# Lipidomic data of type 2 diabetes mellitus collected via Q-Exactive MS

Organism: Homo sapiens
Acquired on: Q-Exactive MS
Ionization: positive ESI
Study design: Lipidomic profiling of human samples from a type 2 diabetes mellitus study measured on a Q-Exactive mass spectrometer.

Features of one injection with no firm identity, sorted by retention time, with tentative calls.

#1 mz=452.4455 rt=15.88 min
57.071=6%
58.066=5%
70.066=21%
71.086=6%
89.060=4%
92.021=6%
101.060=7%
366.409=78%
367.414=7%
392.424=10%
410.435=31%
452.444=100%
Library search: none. No formula scored well. By mass alone: 101.060 C5H9O2+, 89.060 C4H9O2+, 71.086 C5H11+, 70.066 C4H8N+, 58.066 C3H8N+. Often a marker: 70.066 (proline immonium); isomers are possible.

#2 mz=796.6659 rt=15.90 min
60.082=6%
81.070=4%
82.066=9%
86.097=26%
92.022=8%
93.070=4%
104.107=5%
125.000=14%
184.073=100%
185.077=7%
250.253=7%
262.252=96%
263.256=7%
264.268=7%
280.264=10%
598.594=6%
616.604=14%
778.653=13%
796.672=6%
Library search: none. No formula scored well. Mass differences fit C6H12O6 to 616.604. By mass alone: 104.107 C5H14NO+, 86.097 C5H12N+, 82.066 C5H8N+.

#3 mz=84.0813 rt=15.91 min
53.003=60%
53.998=6%
55.055=100% C4H7+ loss of CH3N
56.058=5%
56.087=5%
84.081=44% precursor
Best ion formula, uncertain: C5H10N+. Estimated probability 0.85.
